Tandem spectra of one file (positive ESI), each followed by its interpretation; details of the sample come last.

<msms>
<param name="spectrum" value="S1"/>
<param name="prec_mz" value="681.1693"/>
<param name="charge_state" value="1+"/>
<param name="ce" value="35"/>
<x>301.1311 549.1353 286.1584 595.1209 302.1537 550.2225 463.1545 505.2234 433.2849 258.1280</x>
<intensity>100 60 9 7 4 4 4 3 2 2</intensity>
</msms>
Best ion formula, uncertain: C30H33O18+. A better scan would help confirm this. RT 2958 s.

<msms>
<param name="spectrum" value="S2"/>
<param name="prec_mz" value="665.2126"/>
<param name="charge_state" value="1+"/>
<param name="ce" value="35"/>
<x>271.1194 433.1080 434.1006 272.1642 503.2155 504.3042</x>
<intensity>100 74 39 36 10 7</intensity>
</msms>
Candidate ion formulas, none certain: C37H33N2O10+, score 0.32. RT 2959 s.

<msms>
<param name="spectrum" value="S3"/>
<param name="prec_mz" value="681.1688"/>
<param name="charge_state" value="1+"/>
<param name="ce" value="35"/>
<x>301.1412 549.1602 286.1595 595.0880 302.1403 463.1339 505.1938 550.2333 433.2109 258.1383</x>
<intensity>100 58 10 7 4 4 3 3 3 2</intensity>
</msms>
Best ion formula, uncertain: C30H33O18+. A better scan would help confirm this. RT 2960 s.

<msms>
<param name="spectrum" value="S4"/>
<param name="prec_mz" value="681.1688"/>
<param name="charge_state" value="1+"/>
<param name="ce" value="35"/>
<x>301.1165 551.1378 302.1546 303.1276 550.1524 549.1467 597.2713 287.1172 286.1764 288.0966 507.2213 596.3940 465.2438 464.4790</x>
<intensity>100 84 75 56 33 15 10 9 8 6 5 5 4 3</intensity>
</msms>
Best ion formula, uncertain: C30H33O18+. A better scan would help confirm this. RT 2960 s.

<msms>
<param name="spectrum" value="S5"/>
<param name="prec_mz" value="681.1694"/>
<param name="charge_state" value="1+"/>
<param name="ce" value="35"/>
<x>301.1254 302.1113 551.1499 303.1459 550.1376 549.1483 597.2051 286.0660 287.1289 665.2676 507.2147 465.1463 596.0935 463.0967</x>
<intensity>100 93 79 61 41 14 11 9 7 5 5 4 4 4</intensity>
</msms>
Best ion formula, uncertain: C30H33O18+. A better scan would help confirm this. RT 2963 s.

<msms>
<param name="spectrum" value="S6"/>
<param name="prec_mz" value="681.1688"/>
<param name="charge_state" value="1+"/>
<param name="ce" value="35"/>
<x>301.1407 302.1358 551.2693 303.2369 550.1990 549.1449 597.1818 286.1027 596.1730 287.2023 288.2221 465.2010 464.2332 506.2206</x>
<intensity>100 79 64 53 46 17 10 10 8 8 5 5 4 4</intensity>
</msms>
Best ion formula, uncertain: C30H33O18+. A better scan would help confirm this. RT 2965 s.

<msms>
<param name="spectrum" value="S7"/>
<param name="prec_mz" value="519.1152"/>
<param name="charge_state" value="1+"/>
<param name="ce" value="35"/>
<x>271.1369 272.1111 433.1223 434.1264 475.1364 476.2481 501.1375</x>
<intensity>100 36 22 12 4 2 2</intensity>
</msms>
Candidate ion formulas, none certain: C20H24N4NaO9S+, score 0.10. RT 2977 s.

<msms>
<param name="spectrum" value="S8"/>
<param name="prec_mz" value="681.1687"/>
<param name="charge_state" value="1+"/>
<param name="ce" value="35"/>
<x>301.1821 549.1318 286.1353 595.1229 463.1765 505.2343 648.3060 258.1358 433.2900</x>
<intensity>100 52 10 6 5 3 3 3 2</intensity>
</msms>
Best ion formula, uncertain: C30H33O18+. A better scan would help confirm this. RT 2979 s.

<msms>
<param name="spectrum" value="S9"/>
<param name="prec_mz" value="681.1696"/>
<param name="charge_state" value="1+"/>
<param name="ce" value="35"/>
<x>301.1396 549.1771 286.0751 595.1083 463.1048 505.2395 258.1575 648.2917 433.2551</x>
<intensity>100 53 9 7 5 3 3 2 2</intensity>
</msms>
Best ion formula, uncertain: C30H33O18+. A better scan would help confirm this. Much of the strong signal is not assigned to this ion. RT 2981 s.

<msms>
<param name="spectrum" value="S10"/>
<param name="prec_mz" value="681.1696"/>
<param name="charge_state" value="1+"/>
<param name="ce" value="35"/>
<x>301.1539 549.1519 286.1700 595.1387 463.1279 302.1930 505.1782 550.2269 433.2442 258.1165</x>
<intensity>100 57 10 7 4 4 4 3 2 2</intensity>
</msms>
Best ion formula, uncertain: C30H33O18+. A better scan would help confirm this. Much of the strong signal is not assigned to this ion. RT 2981 s.

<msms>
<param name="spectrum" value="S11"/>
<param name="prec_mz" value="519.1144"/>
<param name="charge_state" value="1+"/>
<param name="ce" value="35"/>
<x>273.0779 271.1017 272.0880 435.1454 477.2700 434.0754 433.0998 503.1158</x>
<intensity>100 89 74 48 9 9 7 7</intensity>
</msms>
Unassigned. RT 2982 s.

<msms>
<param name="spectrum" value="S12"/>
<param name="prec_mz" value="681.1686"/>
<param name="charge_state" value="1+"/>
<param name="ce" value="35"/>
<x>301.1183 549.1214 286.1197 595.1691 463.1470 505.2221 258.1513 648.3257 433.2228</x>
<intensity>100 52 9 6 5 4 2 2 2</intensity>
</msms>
Best ion formula, uncertain: C30H33O18+. A better scan would help confirm this. Much of the strong signal is not assigned to this ion. RT 2983 s.

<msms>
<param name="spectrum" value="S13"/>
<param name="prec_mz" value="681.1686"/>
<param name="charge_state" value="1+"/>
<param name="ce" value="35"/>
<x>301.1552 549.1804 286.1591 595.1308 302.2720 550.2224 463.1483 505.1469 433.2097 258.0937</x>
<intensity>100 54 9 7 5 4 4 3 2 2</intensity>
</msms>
Best ion formula, uncertain: C30H33O18+. A better scan would help confirm this. Much of the strong signal is not assigned to this ion. RT 2984 s.

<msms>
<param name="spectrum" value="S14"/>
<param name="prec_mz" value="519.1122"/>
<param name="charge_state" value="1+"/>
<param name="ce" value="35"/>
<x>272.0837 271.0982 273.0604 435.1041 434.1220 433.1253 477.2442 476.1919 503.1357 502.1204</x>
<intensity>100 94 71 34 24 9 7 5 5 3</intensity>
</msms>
[M+H]+ of C24H22O13; a weak lead is O=C(O)CC(=O)OCC1OC(Oc2cc(O)c3c(=O)cc(-c4ccc(O)cc4)oc3c2)C(O)C(O)C1O or something close to it. A better scan would help confirm this. RT 2985 s.
Possible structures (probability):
Pelargonidin 3-O-(6-O-malonyl-glucoside), O=C(O)CC(=O)OCC1OC(Oc2cc3c(O)cc(O)cc3[o+]c2-c2ccc(O)cc2)C(O)C(O)C1O as [M]+: 10%
O=C(O)CC(=O)OCC1OC(Oc2cc(O)c3c(=O)cc(-c4ccc(O)cc4)oc3c2)C(O)C(O)C1O as [M+H]+: 4%
not listed: 86%

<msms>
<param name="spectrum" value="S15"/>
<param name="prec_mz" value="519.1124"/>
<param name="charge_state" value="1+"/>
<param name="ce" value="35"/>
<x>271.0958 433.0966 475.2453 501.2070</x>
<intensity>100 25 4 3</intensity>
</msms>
Best ion formula, uncertain: C24H23O13+. A better scan would help confirm this. RT 2999 s.
Possible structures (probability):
Pelargonidin 3-O-(6-O-malonyl-glucoside), O=C(O)CC(=O)OCC1OC(Oc2cc3c(O)cc(O)cc3[o+]c2-c2ccc(O)cc2)C(O)C(O)C1O as [M]+: 7%
Malonylgenistin, O=C(O)CC(=O)OCC1OC(Oc2cc(O)c3c(=O)c(-c4ccc(O)cc4)coc3c2)C(O)C(O)C1O as [M+H]+: 3%
not listed: 90%

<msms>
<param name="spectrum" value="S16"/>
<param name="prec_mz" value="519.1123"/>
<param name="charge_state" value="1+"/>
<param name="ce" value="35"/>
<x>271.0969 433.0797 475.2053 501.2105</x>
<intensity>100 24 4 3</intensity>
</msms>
Best ion formula, uncertain: C24H23O13+. A better scan would help confirm this. RT 3001 s.
Possible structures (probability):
Pelargonidin 3-O-(6-O-malonyl-glucoside), O=C(O)CC(=O)OCC1OC(Oc2cc3c(O)cc(O)cc3[o+]c2-c2ccc(O)cc2)C(O)C(O)C1O as [M]+: 7%
Malonylgenistin, O=C(O)CC(=O)OCC1OC(Oc2cc(O)c3c(=O)c(-c4ccc(O)cc4)coc3c2)C(O)C(O)C1O as [M+H]+: 3%
not listed: 90%

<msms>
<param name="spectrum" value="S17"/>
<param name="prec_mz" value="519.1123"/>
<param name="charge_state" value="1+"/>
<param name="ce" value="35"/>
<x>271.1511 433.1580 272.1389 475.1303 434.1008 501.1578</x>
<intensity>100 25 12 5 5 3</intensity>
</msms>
Best ion formula, uncertain: C24H23O13+. A better scan would help confirm this. Much of the strong signal is not assigned to this ion. RT 3001 s.

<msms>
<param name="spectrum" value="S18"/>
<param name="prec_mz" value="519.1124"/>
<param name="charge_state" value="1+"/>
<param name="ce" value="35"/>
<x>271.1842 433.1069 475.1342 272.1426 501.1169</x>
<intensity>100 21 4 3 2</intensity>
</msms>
Best ion formula, uncertain: C24H23O13+. A better scan would help confirm this. Much of the strong signal is not assigned to this ion. RT 3003 s.

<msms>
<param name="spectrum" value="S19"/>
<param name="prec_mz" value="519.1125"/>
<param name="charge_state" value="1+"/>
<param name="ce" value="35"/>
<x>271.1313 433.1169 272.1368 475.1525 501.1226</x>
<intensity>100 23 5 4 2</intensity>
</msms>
Best ion formula, uncertain: C24H23O13+. A better scan would help confirm this. RT 3005 s.

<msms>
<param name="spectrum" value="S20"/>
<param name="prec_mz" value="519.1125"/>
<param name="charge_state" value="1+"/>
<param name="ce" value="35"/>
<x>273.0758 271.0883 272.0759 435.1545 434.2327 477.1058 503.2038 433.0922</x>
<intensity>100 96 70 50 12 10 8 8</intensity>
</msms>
Best ion formula, uncertain: C24H23O13+. A better scan would help confirm this. RT 3006 s.

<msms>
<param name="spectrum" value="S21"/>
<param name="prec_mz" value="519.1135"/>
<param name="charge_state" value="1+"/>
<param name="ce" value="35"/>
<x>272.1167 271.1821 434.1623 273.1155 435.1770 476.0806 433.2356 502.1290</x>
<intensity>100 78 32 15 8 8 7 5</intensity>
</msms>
Best ion formula, uncertain: C24H23O13+. A better scan would help confirm this. Much of the strong signal is not assigned to this ion. RT 3008 s.

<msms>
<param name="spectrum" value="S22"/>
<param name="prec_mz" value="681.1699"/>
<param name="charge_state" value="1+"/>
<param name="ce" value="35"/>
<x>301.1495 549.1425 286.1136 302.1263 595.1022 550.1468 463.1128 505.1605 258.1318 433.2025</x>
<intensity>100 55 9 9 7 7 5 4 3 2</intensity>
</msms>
Candidate ion formulas, none certain: C34H30N2NaO12+, score 0.09. RT 3011 s.

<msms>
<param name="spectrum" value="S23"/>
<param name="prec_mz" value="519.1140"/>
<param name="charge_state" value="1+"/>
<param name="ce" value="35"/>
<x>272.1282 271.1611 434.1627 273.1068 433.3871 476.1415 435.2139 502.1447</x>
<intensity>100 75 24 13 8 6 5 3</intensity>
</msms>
Best ion formula, uncertain: C24H23O13+. A better scan would help confirm this. Much of the strong signal is not assigned to this ion. RT 3013 s.

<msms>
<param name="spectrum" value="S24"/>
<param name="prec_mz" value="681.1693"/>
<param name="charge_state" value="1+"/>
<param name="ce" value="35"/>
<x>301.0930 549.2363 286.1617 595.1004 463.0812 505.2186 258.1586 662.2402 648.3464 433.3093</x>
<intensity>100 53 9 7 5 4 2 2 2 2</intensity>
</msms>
Best ion formula, uncertain: C30H33O18+. A better scan would help confirm this. RT 3034 s.
Possible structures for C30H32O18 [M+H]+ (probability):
Chrysoeriol 7-O-(6''-malonyl-apiosyl-glucoside), COc1cc(-c2cc(=O)c3c(O)cc(OC4OC(COC(=O)CC(=O)O)C(O)C(O)C4OC4OCC(O)(CO)C4O)cc3o2)ccc1O: 10%
not listed: 90%

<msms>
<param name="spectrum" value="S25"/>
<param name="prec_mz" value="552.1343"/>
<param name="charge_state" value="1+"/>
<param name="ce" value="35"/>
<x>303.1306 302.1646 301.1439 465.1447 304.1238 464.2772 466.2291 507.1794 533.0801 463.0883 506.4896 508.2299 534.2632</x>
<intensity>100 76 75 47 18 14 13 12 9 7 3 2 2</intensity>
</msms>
Candidate ion formulas, none certain: C17H31NO17P+, score 0.17. RT 3049 s.

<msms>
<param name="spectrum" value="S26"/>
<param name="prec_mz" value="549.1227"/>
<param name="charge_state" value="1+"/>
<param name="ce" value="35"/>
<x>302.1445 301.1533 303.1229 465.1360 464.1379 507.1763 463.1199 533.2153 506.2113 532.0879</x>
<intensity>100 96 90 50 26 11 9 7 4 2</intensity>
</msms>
Candidate ion formulas, none certain: C19H26N4O13P+, score 0.12. RT 3050 s.

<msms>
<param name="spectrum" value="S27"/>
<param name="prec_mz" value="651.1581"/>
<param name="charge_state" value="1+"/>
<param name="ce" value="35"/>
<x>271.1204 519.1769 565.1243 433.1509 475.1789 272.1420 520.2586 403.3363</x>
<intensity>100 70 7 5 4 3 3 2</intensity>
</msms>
Candidate ion formulas, none certain: C28H32N2O14P+, score 0.09. RT 3060 s.

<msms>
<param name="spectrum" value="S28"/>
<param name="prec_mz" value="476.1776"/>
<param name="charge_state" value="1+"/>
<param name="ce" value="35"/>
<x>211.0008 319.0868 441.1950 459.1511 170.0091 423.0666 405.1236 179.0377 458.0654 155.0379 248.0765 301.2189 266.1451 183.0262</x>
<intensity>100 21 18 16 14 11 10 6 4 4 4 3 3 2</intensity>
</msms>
Mass differences fit NH3 to 459.1511. RT 3070 s.

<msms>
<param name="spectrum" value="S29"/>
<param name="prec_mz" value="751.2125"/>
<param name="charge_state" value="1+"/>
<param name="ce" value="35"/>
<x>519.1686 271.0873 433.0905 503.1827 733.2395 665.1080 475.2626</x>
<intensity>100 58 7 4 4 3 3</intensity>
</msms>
Candidate ion formulas, none certain: C38H40O14P+, score 0.32. RT 3079 s.

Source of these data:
Listed for the study as a whole: Petroselinum crispum, blank sample
Acquired on: LTQ-FT (Thermo Fisher Scientific)
Run details: treatment: cultivation shelf grown, 34S labeled; tissue: shoot; organism: Petroselinum crispum; cultivar: Paramount
Title: LC-MS analysis of parsley
